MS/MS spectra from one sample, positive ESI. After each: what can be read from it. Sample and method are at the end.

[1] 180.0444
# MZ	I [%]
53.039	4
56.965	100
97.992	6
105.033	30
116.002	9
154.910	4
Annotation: Reads as calcium adduct ion (CaC6H10N3O+). Estimated probability 0.90. RT 1.3 min.

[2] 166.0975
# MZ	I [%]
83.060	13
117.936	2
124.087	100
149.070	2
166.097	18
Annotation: Low-mass fragments fit 124.087 C6H10N3+, 83.060 C4H7N2+. No confident formula. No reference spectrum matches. RT 1.4 min.

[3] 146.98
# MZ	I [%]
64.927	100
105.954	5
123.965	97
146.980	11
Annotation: Reads as inorganic or metal-containing ion. Estimated probability 0.80. RT 1.5 min.

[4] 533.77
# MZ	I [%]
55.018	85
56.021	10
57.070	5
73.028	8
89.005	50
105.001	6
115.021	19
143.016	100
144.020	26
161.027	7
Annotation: Low-mass fragments fit 73.028 C3H5O2+, 55.018 C3H3O+. No confident formula. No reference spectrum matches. RT 3.4 min.

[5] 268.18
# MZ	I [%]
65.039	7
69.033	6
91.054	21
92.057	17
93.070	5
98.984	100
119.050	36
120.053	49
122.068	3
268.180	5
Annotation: Low-mass fragments fit 91.054 C7H7+, 65.039 C5H5+. No confident formula. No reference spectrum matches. RT 3.6 min.

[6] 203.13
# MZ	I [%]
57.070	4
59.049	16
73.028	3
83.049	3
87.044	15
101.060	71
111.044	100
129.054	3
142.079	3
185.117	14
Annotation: Low-mass fragments fit 59.049 C3H7O+. No confident formula. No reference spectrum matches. RT 3.8 min.

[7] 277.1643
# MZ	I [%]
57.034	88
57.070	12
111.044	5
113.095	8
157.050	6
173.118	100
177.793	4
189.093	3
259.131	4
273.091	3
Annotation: Low-mass fragments fit 173.118 C9H17O3+, 57.070 C4H9+, 57.034 C3H5O+. No confident formula. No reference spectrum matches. RT 3.9 min.

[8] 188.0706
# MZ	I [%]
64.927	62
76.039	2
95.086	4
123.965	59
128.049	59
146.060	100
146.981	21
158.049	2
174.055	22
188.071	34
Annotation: Low-mass fragments fit 128.049 C9H6N+. No confident formula. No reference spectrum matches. RT 4.2 min.

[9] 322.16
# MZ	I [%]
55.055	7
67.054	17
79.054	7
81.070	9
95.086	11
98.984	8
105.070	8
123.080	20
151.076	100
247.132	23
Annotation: Low-mass fragments fit 123.080 C8H11O+, 105.070 C8H9+, 95.086 C7H11+, 81.070 C6H9+, 79.054 C6H7+, 67.054 C5H7+, 55.055 C4H7+. No confident formula. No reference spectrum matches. RT 4.2 min.

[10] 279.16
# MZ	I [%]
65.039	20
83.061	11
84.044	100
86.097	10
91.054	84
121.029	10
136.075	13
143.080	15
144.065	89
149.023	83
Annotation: Low-mass fragments fit 91.054 C7H7+, 86.097 C5H12N+, 84.044 C4H6NO+, 83.061 C4H7N2+, 65.039 C5H5+. No confident formula. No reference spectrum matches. RT 4.2 min.

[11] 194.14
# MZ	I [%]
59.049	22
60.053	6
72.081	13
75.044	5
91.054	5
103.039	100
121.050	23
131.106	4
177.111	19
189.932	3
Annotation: Low-mass fragments fit 121.050 C4H9O4+, 72.081 C4H10N+, 59.049 C3H7O+. No confident formula. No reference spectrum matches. RT 4.2 min.

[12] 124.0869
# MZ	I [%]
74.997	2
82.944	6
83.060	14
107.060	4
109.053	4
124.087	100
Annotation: Low-mass fragments fit 107.060 C6H7N2+, 83.060 C4H7N2+. No confident formula. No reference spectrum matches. RT 4.2 min.

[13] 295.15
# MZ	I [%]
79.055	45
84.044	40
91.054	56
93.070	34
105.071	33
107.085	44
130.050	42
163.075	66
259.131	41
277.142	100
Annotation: Low-mass fragments fit 130.050 C5H8NO3+, 107.085 C8H11+, 93.070 C7H9+, 91.054 C7H7+, 84.044 C4H6NO+, 79.055 C6H7+. No confident formula. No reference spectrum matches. RT 4.2 min.

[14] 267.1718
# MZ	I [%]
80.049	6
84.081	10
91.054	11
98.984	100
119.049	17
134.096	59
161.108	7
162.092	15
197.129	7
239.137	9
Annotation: Low-mass fragments fit 134.096 C9H12N+, 91.054 C7H7+, 84.081 C5H10N+, 80.049 C5H6N+. No confident formula. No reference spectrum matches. RT 4.3 min.

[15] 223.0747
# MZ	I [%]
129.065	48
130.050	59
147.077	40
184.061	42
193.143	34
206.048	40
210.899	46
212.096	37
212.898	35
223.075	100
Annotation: Low-mass fragments fit 147.077 C5H11N2O3+, 130.050 C5H8NO3+. No confident formula. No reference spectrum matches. RT 4.4 min.

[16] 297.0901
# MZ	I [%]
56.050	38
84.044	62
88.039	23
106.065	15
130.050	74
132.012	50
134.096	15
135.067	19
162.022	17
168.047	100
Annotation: Low-mass fragments fit 134.096 C9H12N+, 130.050 C5H8NO3+, 106.065 C7H8N+, 88.039 C3H6NO2+, 84.044 C4H6NO+, 56.050 C3H6N+. No confident formula. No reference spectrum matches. RT 4.4 min.

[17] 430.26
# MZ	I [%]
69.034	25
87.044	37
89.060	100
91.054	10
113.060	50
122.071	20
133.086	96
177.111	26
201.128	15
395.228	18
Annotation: Low-mass fragments fit 133.086 C6H13O3+, 122.071 C6H8N3+, 113.060 C6H9O2+, 91.054 C7H7+, 89.060 C4H9O2+, 87.044 C4H7O2+, 69.034 C4H5O+. No confident formula. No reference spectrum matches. RT 4.4 min.

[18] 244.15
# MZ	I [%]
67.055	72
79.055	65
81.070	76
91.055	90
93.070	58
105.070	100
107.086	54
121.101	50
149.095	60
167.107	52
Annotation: Low-mass fragments fit 93.070 C7H9+, 79.055 C6H7+, 67.055 C5H7+. No confident formula. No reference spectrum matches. RT 4.5 min.

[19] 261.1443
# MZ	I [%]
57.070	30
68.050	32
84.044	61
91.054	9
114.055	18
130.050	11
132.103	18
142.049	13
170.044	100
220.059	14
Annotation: Low-mass fragments fit 130.050 C5H8NO3+, 114.055 C5H8NO2+, 91.054 C7H7+, 84.044 C4H6NO+, 68.050 C4H6N+, 57.070 C4H9+. No confident formula. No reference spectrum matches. RT 4.5 min.

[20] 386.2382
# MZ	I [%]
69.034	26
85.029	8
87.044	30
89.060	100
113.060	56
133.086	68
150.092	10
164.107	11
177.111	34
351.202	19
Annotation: Low-mass fragments fit 164.107 C10H14NO+, 150.092 C9H12NO+, 133.086 C6H13O3+, 113.060 C6H9O2+, 89.060 C4H9O2+, 87.044 C4H7O2+, 85.029 C4H5O2+, 69.034 C4H5O+. No confident formula. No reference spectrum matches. RT 4.5 min.

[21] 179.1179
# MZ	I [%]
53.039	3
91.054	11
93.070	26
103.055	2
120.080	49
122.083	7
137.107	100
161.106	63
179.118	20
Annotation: Low-mass fragments fit 93.070 C7H9+, 91.054 C7H7+. No confident formula. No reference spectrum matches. RT 4.5 min.

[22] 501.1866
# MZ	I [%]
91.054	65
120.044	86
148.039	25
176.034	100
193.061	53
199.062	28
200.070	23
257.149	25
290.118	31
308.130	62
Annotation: Low-mass fragments fit 120.044 C7H6NO+, 91.054 C7H7+. No confident formula. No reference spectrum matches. RT 4.5 min.

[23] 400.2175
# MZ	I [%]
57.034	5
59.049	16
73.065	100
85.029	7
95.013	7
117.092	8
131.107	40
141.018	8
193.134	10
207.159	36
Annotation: Low-mass fragments fit 131.107 C7H15O2+, 117.092 C6H13O2+, 95.013 C5H3O2+, 85.029 C4H5O2+, 73.065 C4H9O+, 59.049 C3H7O+. No confident formula. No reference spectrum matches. RT 4.5 min.

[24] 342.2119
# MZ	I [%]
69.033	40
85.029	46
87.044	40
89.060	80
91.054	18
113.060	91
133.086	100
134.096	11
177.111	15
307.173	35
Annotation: Low-mass fragments fit 134.096 C9H12N+, 133.086 C6H13O3+, 113.060 C6H9O2+, 91.054 C7H7+, 89.060 C4H9O2+, 87.044 C4H7O2+, 85.029 C4H5O2+, 69.033 C4H5O+. No confident formula. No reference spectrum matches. RT 4.5 min.

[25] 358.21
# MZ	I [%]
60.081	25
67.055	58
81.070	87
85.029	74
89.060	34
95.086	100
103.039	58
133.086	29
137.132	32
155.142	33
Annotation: Low-mass fragments fit 137.132 C10H17+, 133.086 C6H13O3+, 103.039 C4H7O3+, 95.086 C7H11+, 89.060 C4H9O2+, 85.029 C4H5O2+, 81.070 C6H9+, 67.055 C5H7+, 60.081 C3H10N+. No confident formula. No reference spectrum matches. RT 4.6 min.

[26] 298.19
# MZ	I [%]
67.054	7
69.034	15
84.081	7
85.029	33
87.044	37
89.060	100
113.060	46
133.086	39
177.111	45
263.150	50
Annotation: Low-mass fragments fit 133.086 C6H13O3+, 89.060 C4H9O2+, 87.044 C4H7O2+, 85.029 C4H5O2+, 84.081 C5H10N+, 69.034 C4H5O+, 67.054 C5H7+. No confident formula. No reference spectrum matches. RT 4.6 min.

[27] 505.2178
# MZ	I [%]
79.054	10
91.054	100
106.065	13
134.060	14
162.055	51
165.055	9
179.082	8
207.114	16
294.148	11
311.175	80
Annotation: Low-mass fragments fit 106.065 C7H8N+, 91.054 C7H7+, 79.054 C6H7+. No confident formula. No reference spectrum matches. RT 4.6 min.

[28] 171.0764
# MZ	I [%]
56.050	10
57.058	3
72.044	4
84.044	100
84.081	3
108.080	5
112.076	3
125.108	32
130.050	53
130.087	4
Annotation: Low-mass fragments fit 130.050 C5H8NO3+, 108.080 C7H10N+, 84.044 C4H6NO+, 56.050 C3H6N+. No confident formula. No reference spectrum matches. RT 4.7 min.

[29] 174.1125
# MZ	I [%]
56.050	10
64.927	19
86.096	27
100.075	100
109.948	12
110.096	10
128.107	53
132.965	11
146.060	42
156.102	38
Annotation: Low-mass fragments fit 156.102 C8H14NO2+, 128.107 C7H14NO+, 100.075 C5H10NO+, 86.096 C5H12N+, 56.050 C3H6N+. No confident formula. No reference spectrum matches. RT 4.8 min.

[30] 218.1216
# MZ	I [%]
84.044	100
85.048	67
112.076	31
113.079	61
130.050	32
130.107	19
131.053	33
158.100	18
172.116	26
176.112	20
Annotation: The ion is C9H17N2O4+. What was isolated is the M+1 isotope of that ion. RT 4.8 min.

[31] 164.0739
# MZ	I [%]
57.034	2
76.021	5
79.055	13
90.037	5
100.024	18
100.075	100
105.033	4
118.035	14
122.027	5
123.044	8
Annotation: Low-mass fragments fit 100.075 C5H10NO+. No confident formula. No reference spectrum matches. RT 4.8 min.

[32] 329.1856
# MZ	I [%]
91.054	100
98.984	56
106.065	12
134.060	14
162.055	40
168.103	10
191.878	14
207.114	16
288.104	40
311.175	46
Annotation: Low-mass fragments fit 106.065 C7H8N+, 91.054 C7H7+. No confident formula. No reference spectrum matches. RT 5.0 min.

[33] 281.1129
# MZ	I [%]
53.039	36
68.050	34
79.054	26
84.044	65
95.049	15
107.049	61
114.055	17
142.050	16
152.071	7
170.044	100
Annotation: Low-mass fragments fit 152.071 C8H10NO2+, 142.050 C6H8NO3+, 114.055 C5H8NO2+, 95.049 C6H7O+, 84.044 C4H6NO+, 79.054 C6H7+, 68.050 C4H6N+, 53.039 C4H5+. No confident formula. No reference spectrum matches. RT 5.0 min.

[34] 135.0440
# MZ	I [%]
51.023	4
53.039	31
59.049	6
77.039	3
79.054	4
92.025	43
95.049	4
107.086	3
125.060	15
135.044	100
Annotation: Low-mass fragments fit 95.049 C6H7O+, 79.054 C6H7+, 77.039 C6H5+, 59.049 C3H7O+, 53.039 C4H5+, 51.023 C4H3+. No confident formula. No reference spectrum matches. RT 5.1 min.

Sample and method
Species: Homo sapiens
Acquired on: Q Exactive
Study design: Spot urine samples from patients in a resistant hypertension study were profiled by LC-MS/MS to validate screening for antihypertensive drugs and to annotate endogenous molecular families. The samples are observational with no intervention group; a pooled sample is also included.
Sample: material: urine; extract: chloroform/methanol/water (1:3:1); smoking: NonSmoker; method: pHILIC, Q Exactive, positive mode MS/MS; clinical group: resistant hypertension patients
Dataset: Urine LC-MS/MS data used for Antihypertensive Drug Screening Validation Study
